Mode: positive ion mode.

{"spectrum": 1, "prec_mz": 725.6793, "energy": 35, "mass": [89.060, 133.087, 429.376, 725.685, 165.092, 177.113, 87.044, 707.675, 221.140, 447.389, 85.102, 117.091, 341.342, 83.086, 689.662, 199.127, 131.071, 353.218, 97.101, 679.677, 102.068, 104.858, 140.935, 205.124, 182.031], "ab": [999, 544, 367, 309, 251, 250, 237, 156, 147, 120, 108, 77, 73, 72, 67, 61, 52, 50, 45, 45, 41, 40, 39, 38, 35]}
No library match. No confident formula. By mass alone: 117.091 C6H13O2+, 83.086 C6H11+. The spectrum may be mixed. Eluted at 724 s.

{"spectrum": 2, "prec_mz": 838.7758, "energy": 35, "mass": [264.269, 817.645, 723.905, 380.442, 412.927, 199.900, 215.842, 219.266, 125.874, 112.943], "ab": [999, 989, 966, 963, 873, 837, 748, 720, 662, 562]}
Best ion formula, uncertain: C52H102NO6+. The selected precursor is its M+2 isotope peak. Eluted at 725 s.

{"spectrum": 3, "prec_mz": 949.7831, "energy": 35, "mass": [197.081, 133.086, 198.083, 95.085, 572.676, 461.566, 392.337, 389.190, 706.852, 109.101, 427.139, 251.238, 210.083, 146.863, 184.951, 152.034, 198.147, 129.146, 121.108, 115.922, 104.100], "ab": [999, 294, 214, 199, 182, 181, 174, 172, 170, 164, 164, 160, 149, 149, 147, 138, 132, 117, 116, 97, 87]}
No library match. No confident formula. By mass alone: 109.101 C8H13+, 95.085 C7H11+. The spectrum may be mixed. Eluted at 728 s.

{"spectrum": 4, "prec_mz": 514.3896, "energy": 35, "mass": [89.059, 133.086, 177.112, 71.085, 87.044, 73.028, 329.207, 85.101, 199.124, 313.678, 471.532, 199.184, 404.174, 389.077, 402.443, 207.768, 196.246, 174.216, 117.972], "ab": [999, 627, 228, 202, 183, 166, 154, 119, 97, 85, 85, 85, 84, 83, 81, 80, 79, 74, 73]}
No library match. No confident formula. By mass alone: 89.059 C4H9O2+, 87.044 C4H7O2+, 85.101 C6H13+, 73.028 C3H5O2+, 71.085 C5H11+. The spectrum may be mixed. Eluted at 736 s.

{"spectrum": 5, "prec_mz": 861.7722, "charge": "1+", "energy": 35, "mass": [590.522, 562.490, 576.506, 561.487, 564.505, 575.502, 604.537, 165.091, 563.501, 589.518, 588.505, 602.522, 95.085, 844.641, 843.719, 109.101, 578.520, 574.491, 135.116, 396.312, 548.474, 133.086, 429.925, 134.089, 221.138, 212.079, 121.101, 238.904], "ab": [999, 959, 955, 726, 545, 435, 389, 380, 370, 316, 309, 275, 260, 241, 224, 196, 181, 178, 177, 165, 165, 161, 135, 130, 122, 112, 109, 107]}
The ion is C54H102NO6+. The selected precursor is its M+1 isotope peak. Eluted at 739 s.

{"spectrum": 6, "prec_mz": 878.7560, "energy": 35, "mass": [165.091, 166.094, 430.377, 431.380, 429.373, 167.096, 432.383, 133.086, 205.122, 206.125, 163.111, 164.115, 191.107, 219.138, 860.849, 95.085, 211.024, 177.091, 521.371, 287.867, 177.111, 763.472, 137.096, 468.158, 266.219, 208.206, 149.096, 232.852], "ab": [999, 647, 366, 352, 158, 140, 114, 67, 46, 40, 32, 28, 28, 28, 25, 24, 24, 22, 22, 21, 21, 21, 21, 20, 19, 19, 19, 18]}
Best ion formula, uncertain: C57H100NO5+. Another ion of the same compound would help confirm this. Eluted at 739 s.

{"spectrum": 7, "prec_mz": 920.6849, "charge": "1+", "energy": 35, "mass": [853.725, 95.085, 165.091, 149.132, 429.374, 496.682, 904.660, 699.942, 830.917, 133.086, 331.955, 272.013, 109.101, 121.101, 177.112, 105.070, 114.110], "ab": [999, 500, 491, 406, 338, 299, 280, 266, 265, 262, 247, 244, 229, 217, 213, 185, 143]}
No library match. No confident formula. By mass alone: 165.091 C10H13O2+, 149.132 C11H17+, 121.101 C9H13+, 109.101 C8H13+, 105.070 C8H9+, 95.085 C7H11+. Eluted at 748 s.

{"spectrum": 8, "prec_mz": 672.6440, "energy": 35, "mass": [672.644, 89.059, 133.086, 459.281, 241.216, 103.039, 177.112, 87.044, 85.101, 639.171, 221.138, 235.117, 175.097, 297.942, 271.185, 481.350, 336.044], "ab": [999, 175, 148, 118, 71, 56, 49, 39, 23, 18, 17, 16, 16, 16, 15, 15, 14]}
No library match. No confident formula. By mass alone: 103.039 C4H7O3+, 89.059 C4H9O2+, 87.044 C4H7O2+, 85.101 C6H13+. The spectrum may be mixed. Eluted at 756 s.

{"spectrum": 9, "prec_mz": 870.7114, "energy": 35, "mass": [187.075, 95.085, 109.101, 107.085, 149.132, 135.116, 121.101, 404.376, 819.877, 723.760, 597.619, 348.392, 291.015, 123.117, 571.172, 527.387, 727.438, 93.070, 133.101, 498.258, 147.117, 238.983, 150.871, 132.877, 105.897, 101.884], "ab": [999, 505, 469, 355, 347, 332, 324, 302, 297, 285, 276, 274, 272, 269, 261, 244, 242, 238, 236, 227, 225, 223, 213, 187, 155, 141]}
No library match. No confident formula. By mass alone: 149.132 C11H17+, 147.117 C11H15+, 135.116 C10H15+, 123.117 C9H15+, 121.101 C9H13+, 109.101 C8H13+, 107.085 C8H11+, 95.085 C7H11+, 93.070 C7H9+. Eluted at 759 s.

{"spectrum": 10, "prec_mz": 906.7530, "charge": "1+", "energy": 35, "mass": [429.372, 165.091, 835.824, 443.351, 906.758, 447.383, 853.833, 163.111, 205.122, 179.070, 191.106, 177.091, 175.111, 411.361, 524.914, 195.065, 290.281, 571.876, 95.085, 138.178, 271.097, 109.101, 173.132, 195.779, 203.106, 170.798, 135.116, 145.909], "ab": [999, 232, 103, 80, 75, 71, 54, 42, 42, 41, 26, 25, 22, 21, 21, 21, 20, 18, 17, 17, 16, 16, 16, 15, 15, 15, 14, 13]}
Best ion formula, uncertain: C55H102NO8+. Eluted at 760 s.

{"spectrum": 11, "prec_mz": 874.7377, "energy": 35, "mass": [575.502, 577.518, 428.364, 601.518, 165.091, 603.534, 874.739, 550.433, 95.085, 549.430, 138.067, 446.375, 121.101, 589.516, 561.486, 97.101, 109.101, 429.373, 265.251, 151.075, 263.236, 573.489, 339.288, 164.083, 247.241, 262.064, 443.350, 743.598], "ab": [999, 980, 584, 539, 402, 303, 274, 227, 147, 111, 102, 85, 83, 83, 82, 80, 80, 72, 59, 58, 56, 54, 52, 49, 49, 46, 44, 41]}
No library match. No confident formula. By mass alone: 165.091 C10H13O2+, 151.075 C9H11O2+, 121.101 C9H13+, 109.101 C8H13+, 97.101 C7H13+, 95.085 C7H11+. The spectrum may be mixed. Eluted at 762 s.

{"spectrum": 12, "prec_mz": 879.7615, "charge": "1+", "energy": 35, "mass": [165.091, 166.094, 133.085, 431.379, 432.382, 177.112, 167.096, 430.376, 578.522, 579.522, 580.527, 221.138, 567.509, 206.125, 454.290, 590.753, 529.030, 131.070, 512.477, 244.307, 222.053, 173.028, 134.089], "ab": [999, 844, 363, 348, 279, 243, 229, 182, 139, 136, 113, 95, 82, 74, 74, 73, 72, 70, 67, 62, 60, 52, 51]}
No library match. No confident formula. By mass alone: 165.091 C10H13O2+, 131.070 C6H11O3+. The spectrum may be mixed. Eluted at 766 s.

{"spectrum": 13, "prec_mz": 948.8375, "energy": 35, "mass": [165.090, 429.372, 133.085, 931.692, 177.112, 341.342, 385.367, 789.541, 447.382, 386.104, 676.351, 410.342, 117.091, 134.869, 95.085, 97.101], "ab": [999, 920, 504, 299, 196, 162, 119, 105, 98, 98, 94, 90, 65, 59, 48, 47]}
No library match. No confident formula. By mass alone: 117.091 C6H13O2+. The spectrum may be mixed. Eluted at 767 s.

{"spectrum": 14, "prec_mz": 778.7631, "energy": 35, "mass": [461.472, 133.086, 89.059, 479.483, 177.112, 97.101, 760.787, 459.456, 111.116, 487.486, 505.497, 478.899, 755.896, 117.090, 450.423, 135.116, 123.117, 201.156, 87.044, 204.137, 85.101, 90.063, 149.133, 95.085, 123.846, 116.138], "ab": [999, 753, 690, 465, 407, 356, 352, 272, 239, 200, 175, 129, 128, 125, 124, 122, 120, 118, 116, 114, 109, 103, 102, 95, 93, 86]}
Best ion formula, uncertain: C50H100NO4+. Another ion of the same compound would help confirm this. Eluted at 773 s.
Fragment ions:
- 85.101: C6H13+
- 87.044: C4H7O2+
- 95.085: C7H11+
- 97.101: C7H13+
- 111.116: C8H15+
- 117.090: C6H13O2+
- 123.117: C9H15+
- 135.116: C10H15+
- 149.133: C11H17+
- 204.137: C13H18NO+
- 461.472: C32H61O+
- 505.497: C34H65O2+

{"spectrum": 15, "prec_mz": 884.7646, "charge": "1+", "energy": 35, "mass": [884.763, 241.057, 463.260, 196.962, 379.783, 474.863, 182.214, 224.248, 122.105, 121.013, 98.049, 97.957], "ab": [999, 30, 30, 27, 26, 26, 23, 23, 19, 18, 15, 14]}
Best ion formula, uncertain: C54H103NNaO6+. Another ion of the same compound would help confirm this. The spectrum may be mixed. Eluted at 774 s.

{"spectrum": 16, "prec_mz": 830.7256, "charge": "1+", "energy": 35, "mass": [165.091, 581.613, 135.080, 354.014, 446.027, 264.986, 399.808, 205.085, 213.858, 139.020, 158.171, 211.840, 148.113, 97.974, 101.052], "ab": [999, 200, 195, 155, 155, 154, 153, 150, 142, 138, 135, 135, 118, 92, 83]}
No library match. No confident formula. By mass alone: 165.091 C10H13O2+, 135.080 C9H11O+. Eluted at 776 s.

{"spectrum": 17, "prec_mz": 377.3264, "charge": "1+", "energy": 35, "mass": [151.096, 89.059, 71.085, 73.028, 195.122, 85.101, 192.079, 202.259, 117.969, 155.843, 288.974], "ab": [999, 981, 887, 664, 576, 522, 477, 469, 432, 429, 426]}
Best ion formula, uncertain: C21H45O5+. Eluted at 782 s.
Structure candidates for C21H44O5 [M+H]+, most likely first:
- 2-[2-[2-(2-tridecoxyethoxy)ethoxy]ethoxy]ethanol, CCCCCCCCCCCCCOCCOCCOCCOCCO 30%
- not listed 70%
Fragment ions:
- 71.085: C5H11+
- 73.028: C3H5O2+
- 85.101: C6H13+
- 151.096: C6H15O4+
- 195.122: C8H19O5+

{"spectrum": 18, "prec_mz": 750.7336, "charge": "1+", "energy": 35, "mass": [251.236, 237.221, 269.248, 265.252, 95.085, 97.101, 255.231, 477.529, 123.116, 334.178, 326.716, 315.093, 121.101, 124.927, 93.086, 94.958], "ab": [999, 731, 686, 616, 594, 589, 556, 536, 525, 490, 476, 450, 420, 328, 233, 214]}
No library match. No confident formula. By mass alone: 123.116 C9H15+, 121.101 C9H13+, 97.101 C7H13+, 95.085 C7H11+. Eluted at 783 s.

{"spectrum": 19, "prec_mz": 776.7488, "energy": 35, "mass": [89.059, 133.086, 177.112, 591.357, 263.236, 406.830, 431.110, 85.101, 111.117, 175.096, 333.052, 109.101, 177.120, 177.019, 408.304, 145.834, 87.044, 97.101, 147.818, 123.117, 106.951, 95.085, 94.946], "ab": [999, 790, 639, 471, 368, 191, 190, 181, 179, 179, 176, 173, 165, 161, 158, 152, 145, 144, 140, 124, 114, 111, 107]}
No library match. No confident formula. By mass alone: 123.117 C9H15+, 111.117 C8H15+, 109.101 C8H13+, 97.101 C7H13+, 95.085 C7H11+, 89.059 C4H9O2+, 87.044 C4H7O2+, 85.101 C6H13+. The spectrum may be mixed. Eluted at 783 s.

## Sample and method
Species: Homo sapiens
Acquired on: Obitrap ID-X Tribrid
This injection: material: tibial bone; decomposition stage: Skeletonised; time: 219 days post-mortem; method: reversed-phase C18, positive ESI, lipidomics; clinical group: deceased body donor
Data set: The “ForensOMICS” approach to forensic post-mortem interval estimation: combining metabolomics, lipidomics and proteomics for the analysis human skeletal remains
